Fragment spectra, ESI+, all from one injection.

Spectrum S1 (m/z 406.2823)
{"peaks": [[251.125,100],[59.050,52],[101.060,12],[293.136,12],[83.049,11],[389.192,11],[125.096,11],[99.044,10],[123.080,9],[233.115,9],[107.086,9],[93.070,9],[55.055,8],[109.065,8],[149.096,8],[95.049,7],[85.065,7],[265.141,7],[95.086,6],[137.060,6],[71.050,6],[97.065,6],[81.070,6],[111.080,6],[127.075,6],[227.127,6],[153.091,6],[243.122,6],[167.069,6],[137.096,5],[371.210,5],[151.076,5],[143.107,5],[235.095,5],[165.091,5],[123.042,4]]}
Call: Tentative composition C20H40NO7+. This scan alone may not settle the call. Some main peaks are unassigned, so the spectrum may be mixed. Eluted at 2.7 min.

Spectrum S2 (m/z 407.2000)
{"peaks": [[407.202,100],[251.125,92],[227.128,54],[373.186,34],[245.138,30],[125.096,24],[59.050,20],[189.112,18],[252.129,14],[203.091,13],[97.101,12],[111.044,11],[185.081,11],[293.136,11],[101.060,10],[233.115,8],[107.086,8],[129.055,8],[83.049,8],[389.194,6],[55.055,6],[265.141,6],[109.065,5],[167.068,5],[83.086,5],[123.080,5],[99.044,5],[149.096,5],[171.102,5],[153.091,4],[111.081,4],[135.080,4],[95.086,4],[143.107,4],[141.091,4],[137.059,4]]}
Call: Small ions: 107.086 C8H11+, 97.101 C7H13+, 83.086 C6H11+, 59.050 C3H7O+, 55.055 C4H7+. No confident formula. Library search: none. Eluted at 2.7 min.

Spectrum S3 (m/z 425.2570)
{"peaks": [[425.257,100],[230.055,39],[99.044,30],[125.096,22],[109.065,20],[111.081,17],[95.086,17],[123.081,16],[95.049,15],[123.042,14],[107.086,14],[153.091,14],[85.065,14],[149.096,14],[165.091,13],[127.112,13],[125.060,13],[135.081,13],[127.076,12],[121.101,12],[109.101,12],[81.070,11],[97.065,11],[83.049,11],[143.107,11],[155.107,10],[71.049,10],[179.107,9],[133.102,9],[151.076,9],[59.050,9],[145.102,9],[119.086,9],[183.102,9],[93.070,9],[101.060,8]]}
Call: Small ions: 145.102 C11H13+, 133.102 C10H13+, 121.101 C9H13+, 119.086 C9H11+, 109.101 C8H13+, 107.086 C8H11+, 95.086 C7H11+, 93.070 C7H9+, 81.070 C6H9+, 59.050 C3H7O+. No confident formula. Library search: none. Eluted at 2.7 min.

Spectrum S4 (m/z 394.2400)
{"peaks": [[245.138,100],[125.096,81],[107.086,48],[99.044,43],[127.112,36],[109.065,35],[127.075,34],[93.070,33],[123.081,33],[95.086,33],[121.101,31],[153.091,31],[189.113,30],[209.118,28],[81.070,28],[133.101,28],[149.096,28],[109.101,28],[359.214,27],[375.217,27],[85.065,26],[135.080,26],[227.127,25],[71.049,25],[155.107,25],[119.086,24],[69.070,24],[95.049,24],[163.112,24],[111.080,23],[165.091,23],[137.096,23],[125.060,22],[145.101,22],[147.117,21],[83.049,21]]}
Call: Small ions: 147.117 C11H15+, 145.101 C11H13+, 133.101 C10H13+, 121.101 C9H13+, 119.086 C9H11+, 109.101 C8H13+, 107.086 C8H11+, 95.086 C7H11+, 93.070 C7H9+, 81.070 C6H9+, 69.070 C5H9+. No confident formula. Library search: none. Eluted at 2.7 min.

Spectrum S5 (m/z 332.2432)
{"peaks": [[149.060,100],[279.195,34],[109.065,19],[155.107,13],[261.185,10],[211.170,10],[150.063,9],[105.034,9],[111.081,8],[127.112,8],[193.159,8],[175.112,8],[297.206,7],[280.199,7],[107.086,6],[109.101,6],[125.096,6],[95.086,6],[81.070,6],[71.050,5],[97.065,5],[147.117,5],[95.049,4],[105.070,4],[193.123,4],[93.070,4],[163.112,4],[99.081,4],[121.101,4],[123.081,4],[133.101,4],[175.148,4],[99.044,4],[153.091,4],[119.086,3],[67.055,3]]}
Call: C17H34NO5+; most likely C17H30O5 as [M+NH4]+. No structure assigned. Eluted at 2.7 min.
Peaks:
- 71.050 C4H7O+
- 81.070 C6H9+
- 95.049 C6H7O+
- 95.086 C7H11+
- 97.065 C6H9O+
- 105.034 C7H5O+
- 105.070 C8H9+
- 107.086 C8H11+
- 109.065 C7H9O+
- 109.101 C8H13+
- 111.081 C7H11O+
- 125.096 C8H13O+
- 127.112 C8H15O+
- 147.117 C11H15+
- 149.060 C9H9O2+
- 155.107 C9H15O2+
- 175.112 C12H15O+
- 211.170 C13H23O2+
- 261.185 C17H25O2+ loss of H9NO3
- 279.195 C17H27O3+ loss of 2 H2O + NH3
- 297.206 C17H29O4+ loss of H2O + NH3

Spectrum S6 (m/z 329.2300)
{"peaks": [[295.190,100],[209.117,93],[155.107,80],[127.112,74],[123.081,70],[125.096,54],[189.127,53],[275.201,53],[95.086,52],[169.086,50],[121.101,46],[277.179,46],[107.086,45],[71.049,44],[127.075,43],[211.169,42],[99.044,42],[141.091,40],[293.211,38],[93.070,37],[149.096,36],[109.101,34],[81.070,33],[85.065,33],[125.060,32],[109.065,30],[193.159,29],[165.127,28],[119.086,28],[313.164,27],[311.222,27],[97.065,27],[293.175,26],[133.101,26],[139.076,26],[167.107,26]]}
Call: C18H33O5+; most likely C18H32O5 as [M+H]+. No structure assigned. Eluted at 2.7 min.
Peaks:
- 71.049 C4H7O+
- 81.070 C6H9+
- 85.065 C5H9O+
- 93.070 C7H9+
- 95.086 C7H11+
- 97.065 C6H9O+
- 99.044 C5H7O2+
- 107.086 C8H11+
- 109.065 C7H9O+
- 109.101 C8H13+
- 119.086 C9H11+
- 121.101 C9H13+
- 123.081 C8H11O+
- 125.060 C7H9O2+
- 125.096 C8H13O+
- 127.075 C7H11O2+
- 127.112 C8H15O+
- 133.101 C10H13+
- 139.076 C8H11O2+
- 141.091 C8H13O2+
- 149.096 C10H13O+
- 155.107 C9H15O2+
- 165.127 C11H17O+
- 167.107 C10H15O2+
- 169.086 C9H13O3+
- 193.159 C13H21O+
- 211.169 C13H23O2+
- 275.201 C18H27O2+ loss of 3 H2O
- 277.179 C17H25O3+ loss of CH8O2
- 293.211 C18H29O3+ loss of 2 H2O
- 295.190 C17H27O4+ loss of CH6O
- 311.222 C18H31O4+ loss of H2O

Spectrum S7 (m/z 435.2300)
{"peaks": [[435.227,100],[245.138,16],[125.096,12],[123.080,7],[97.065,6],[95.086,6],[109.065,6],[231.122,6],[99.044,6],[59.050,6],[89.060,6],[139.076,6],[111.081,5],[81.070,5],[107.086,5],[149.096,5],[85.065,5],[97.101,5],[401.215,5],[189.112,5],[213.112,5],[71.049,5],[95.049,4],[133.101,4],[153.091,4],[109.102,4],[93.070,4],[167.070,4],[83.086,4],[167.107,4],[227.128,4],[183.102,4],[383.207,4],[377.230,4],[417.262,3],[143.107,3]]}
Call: Tentative composition C26H36KO3+. This ion alone may not settle the call. Eluted at 2.7 min.
Peaks:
- 59.050 C3H7O+
- 71.049 C4H7O+
- 81.070 C6H9+
- 83.086 C6H11+
- 85.065 C5H9O+
- 93.070 C7H9+
- 95.049 C6H7O+
- 95.086 C7H11+
- 97.065 C6H9O+
- 97.101 C7H13+
- 99.044 C5H7O2+
- 107.086 C8H11+
- 109.065 C7H9O+
- 109.102 C8H13+
- 111.081 C7H11O+
- 123.080 C8H11O+
- 125.096 C8H13O+
- 133.101 C10H13+
- 139.076 C8H11O2+
- 143.107 C8H15O2+
- 149.096 C10H13O+
- 153.091 C9H13O2+
- 167.070 C9H11O3+
- 167.107 C10H15O2+
- 183.102 C10H15O3+
- 435.227 C26H36KO3+ (precursor)

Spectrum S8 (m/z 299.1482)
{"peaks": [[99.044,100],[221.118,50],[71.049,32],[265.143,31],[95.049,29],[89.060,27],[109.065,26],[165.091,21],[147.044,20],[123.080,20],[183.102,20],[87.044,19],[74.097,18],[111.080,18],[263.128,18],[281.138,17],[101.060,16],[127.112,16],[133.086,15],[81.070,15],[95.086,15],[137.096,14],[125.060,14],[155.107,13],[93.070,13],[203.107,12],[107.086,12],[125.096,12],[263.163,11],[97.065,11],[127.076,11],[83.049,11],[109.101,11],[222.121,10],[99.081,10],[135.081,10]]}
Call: Tentative composition C15H23O6+. This scan alone may not settle the call. Eluted at 2.7 min.
Peaks:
- 71.049 C4H7O+
- 81.070 C6H9+
- 83.049 C5H7O+
- 87.044 C4H7O2+
- 89.060 C4H9O2+
- 93.070 C7H9+
- 95.049 C6H7O+
- 95.086 C7H11+
- 97.065 C6H9O+
- 99.044 C5H7O2+
- 99.081 C6H11O+
- 101.060 C5H9O2+
- 107.086 C8H11+
- 109.065 C7H9O+
- 109.101 C8H13+
- 111.080 C7H11O+
- 123.080 C8H11O+
- 125.060 C7H9O2+
- 125.096 C8H13O+
- 127.076 C7H11O2+
- 127.112 C8H15O+
- 133.086 C6H13O3+
- 135.081 C9H11O+
- 137.096 C9H13O+
- 147.044 C9H7O2+
- 155.107 C9H15O2+
- 165.091 C10H13O2+
- 183.102 C10H15O3+
- 203.107 C13H15O2+ loss of C2H8O4
- 221.118 C13H17O3+ loss of C2H6O3
- 263.128 C15H19O4+ loss of 2 H2O
- 281.138 C15H21O5+ loss of H2O

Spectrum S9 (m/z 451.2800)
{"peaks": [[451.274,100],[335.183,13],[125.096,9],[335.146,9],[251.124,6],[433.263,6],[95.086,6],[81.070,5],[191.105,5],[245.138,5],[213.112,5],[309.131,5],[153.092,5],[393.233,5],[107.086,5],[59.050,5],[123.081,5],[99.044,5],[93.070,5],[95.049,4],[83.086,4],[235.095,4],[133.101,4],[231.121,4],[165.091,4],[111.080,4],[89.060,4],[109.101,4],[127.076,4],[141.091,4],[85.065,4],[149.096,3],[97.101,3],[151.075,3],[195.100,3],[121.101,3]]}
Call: Small ions: 133.101 C10H13+, 121.101 C9H13+, 109.101 C8H13+, 107.086 C8H11+, 97.101 C7H13+, 95.086 C7H11+, 93.070 C7H9+, 89.060 C4H9O2+, 83.086 C6H11+, 81.070 C6H9+, 59.050 C3H7O+. No confident formula. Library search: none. Eluted at 2.7 min.

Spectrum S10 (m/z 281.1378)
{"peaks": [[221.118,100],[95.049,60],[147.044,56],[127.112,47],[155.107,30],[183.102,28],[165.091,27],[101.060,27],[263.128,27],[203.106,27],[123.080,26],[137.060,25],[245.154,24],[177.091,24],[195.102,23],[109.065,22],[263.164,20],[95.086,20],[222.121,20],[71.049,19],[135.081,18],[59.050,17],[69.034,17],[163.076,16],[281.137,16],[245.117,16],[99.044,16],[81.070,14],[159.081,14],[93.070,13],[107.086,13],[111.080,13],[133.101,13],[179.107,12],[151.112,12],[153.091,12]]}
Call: C15H21O5+; most likely C15H20O5 as [M+H]+. No structure assigned. Eluted at 2.7 min.
Peaks:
- 59.050 C3H7O+
- 69.034 C4H5O+
- 71.049 C4H7O+
- 81.070 C6H9+
- 93.070 C7H9+
- 95.049 C6H7O+
- 95.086 C7H11+
- 99.044 C5H7O2+
- 101.060 C5H9O2+
- 107.086 C8H11+
- 109.065 C7H9O+
- 111.080 C7H11O+
- 123.080 C8H11O+
- 127.112 C8H15O+
- 133.101 C10H13+
- 135.081 C9H11O+
- 137.060 C8H9O2+
- 147.044 C9H7O2+
- 151.112 C10H15O+
- 153.091 C9H13O2+
- 155.107 C9H15O2+
- 159.081 C11H11O+
- 163.076 C10H11O2+
- 165.091 C10H13O2+
- 177.091 C11H13O2+
- 179.107 C11H15O2+
- 183.102 C10H15O3+ loss of C5H6O2
- 195.102 C11H15O3+ loss of C4H6O2
- 203.106 C13H15O2+ loss of C2H6O3
- 221.118 C13H17O3+ loss of C2H4O2
- 245.117 C15H17O3+ loss of 2 H2O
- 263.128 C15H19O4+ loss of H2O
- 281.137 C15H21O5+ (precursor)
Chance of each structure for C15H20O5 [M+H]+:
- 0.31 Phaseic acid, CC(C=CC1(O)C2(C)COC1(C)CC(=O)C2)=CC(=O)O
- 0.69 none of these

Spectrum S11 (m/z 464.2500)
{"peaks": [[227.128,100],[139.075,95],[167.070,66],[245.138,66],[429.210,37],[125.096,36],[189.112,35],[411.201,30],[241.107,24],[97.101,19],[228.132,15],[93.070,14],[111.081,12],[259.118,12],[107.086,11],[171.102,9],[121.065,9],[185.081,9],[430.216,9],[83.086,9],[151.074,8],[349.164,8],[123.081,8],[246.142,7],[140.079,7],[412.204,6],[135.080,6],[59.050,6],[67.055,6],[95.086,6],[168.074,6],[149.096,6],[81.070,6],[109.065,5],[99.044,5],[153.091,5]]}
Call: Tentative composition C21H38NO10+. Eluted at 2.7 min.
Peaks:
- 59.050 C3H7O+
- 67.055 C5H7+
- 81.070 C6H9+
- 83.086 C6H11+
- 93.070 C7H9+
- 95.086 C7H11+
- 97.101 C7H13+
- 99.044 C5H7O2+
- 107.086 C8H11+
- 109.065 C7H9O+
- 111.081 C7H11O+
- 121.065 C8H9O+
- 123.081 C8H11O+
- 125.096 C8H13O+
- 135.080 C9H11O+
- 139.075 C8H11O2+
- 149.096 C10H13O+
- 151.074 C9H11O2+
- 153.091 C9H13O2+
- 167.070 C9H11O3+
- 171.102 C9H15O3+
- 185.081 C9H13O4+
- 189.112 C9H17O4+
- 227.128 C12H19O4+
- 241.107 C12H17O5+
- 245.138 C12H21O5+
- 259.118 C12H19O6+
- 349.164 C19H25O6+
- 411.201 C21H31O8+ loss of 2 H2O + NH3
- 429.210 C21H33O9+ loss of H2O + NH3

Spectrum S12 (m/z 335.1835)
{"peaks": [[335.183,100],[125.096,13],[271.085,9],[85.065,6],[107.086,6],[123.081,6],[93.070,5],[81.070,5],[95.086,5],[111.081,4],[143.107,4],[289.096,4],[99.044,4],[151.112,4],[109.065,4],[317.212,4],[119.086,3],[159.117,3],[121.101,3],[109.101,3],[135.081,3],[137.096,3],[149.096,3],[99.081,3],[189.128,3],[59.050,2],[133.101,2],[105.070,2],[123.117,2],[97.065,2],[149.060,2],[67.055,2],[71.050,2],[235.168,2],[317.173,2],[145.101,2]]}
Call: Tentative composition C17H28NaO5+. This scan alone may not settle the call. Eluted at 2.8 min.
Peaks:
- 59.050 C3H7O+
- 67.055 C5H7+
- 71.050 C4H7O+
- 81.070 C6H9+
- 85.065 C5H9O+
- 93.070 C7H9+
- 95.086 C7H11+
- 97.065 C6H9O+
- 99.044 C5H7O2+
- 99.081 C6H11O+
- 105.070 C8H9+
- 107.086 C8H11+
- 109.065 C7H9O+
- 109.101 C8H13+
- 111.081 C7H11O+
- 119.086 C9H11+
- 121.101 C9H13+
- 123.081 C8H11O+
- 123.117 C9H15+
- 125.096 C8H13O+
- 133.101 C10H13+
- 135.081 C9H11O+
- 137.096 C9H13O+
- 143.107 C8H15O2+
- 145.101 C11H13+
- 149.060 C9H9O2+
- 149.096 C10H13O+
- 151.112 C10H15O+
- 159.117 C12H15+
- 189.128 C13H17O+
- 317.173 C17H26NaO4+ loss of H2O
- 335.183 C17H28NaO5+ (precursor)

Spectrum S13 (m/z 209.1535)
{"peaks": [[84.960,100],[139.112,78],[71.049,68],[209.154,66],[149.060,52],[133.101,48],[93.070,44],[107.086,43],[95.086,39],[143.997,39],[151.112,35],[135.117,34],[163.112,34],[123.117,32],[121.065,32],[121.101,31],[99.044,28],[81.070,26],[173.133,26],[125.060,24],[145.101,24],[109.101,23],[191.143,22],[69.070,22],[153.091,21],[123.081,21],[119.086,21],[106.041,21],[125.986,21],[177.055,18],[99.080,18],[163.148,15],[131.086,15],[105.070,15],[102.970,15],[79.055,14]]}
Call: C13H21O2+; most likely C13H20O2 as [M+H]+. No structure assigned. Eluted at 2.8 min.
Peaks:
- 69.070 C5H9+
- 71.049 C4H7O+
- 79.055 C6H7+
- 81.070 C6H9+
- 93.070 C7H9+
- 95.086 C7H11+
- 99.044 C5H7O2+
- 99.080 C6H11O+
- 105.070 C8H9+
- 106.041 C7H6O+•
- 107.086 C8H11+
- 109.101 C8H13+
- 119.086 C9H11+ loss of C4H10O2
- 121.065 C8H9O+ loss of C5H12O
- 121.101 C9H13+ loss of C4H8O2
- 123.081 C8H11O+ loss of C5H10O
- 123.117 C9H15+ loss of C4H6O2
- 125.060 C7H9O2+ loss of C6H12
- 131.086 C10H11+ loss of C3H10O2
- 133.101 C10H13+ loss of C3H8O2
- 135.117 C10H15+ loss of C3H6O2
- 139.112 C9H15O+ loss of C4H6O
- 145.101 C11H13+ loss of C2H8O2
- 151.112 C10H15O+ loss of C3H6O
- 153.091 C9H13O2+ loss of C4H8
- 163.112 C11H15O+ loss of C2H6O
- 163.148 C12H19+ loss of CH2O2
- 173.133 C13H17+ loss of 2 H2O
- 191.143 C13H19O+ loss of H2O
- 209.154 C13H21O2+ (precursor)
Chance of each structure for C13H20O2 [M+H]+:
- 0.14 CC(=O)C=CC12OC1(C)CCCC2(C)C
- 0.86 none of these

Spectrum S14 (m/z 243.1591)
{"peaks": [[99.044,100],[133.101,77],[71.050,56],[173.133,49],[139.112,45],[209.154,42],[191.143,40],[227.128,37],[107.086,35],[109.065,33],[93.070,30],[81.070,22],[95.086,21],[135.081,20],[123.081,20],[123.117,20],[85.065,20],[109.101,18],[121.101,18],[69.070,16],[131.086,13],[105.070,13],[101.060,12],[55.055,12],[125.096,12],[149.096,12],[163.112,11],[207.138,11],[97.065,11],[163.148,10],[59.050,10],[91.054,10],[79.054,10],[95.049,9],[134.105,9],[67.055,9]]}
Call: C13H23O4+; most likely C13H22O4 as [M+H]+. No structure assigned. Eluted at 2.8 min.
Peaks:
- 55.055 C4H7+
- 59.050 C3H7O+
- 67.055 C5H7+
- 69.070 C5H9+
- 71.050 C4H7O+
- 79.054 C6H7+
- 81.070 C6H9+
- 85.065 C5H9O+
- 91.054 C7H7+
- 93.070 C7H9+
- 95.049 C6H7O+
- 95.086 C7H11+
- 97.065 C6H9O+
- 99.044 C5H7O2+
- 101.060 C5H9O2+
- 105.070 C8H9+
- 107.086 C8H11+
- 109.065 C7H9O+
- 109.101 C8H13+
- 121.101 C9H13+
- 123.081 C8H11O+
- 123.117 C9H15+
- 125.096 C8H13O+
- 131.086 C10H11+
- 133.101 C10H13+
- 139.112 C9H15O+
- 149.096 C10H13O+ loss of C3H10O3
- 163.112 C11H15O+ loss of C2H8O3
- 163.148 C12H19+ loss of CH4O4
- 207.138 C13H19O2+ loss of 2 H2O
- 227.128 C12H19O4+ loss of CH4

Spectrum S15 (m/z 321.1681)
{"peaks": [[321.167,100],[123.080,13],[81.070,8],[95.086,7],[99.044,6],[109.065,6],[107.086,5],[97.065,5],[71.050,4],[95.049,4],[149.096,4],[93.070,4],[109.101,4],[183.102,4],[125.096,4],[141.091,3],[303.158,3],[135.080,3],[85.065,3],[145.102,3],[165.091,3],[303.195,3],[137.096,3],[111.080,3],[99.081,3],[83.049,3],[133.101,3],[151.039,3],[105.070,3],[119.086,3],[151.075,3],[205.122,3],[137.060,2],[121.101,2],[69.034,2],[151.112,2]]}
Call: Neutral losses: H2O to 303.158. Ranked ion formulas (unconfirmed): C18H25O5+, score 0.81. Top candidate: [M+H]+ of C18H24O5. If C18H25O5+: fragment formulas: 303.158 C18H23O4+, 205.122 C13H17O2+, 183.102 C10H15O3+, 165.091 C10H13O2+, 151.112 C10H15O+, 151.075 C9H11O2+, 151.039 C8H7O3+, 149.096 C10H13O+, 145.102 C11H13+, 141.091 C8H13O2+, 137.096 C9H13O+, 137.060 C8H9O2+, 135.080 C9H11O+, 133.101 C10H13+, 125.096 C8H13O+, 123.080 C8H11O+, 121.101 C9H13+, 119.086 C9H11+, 111.080 C7H11O+, 109.101 C8H13+, 109.065 C7H9O+, 107.086 C8H11+, 105.070 C8H9+, 99.081 C6H11O+, 99.044 C5H7O2+, 97.065 C6H9O+, 95.086 C7H11+, 95.049 C6H7O+, 93.070 C7H9+, 85.065 C5H9O+, 83.049 C5H7O+, 81.070 C6H9+, 71.050 C4H7O+, 69.034 C4H5O+. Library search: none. Eluted at 2.8 min.

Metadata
Organism or sample type: Homo sapiens
Mass spectrometer: Q Exactive
Sample metadata: material: feces; time: day 8; method: C18 reverse phase, positive ESI, Q Exactive; extract: ethanol-water (9:1)
Tags: SEED, untargeted metabolomics, fecal
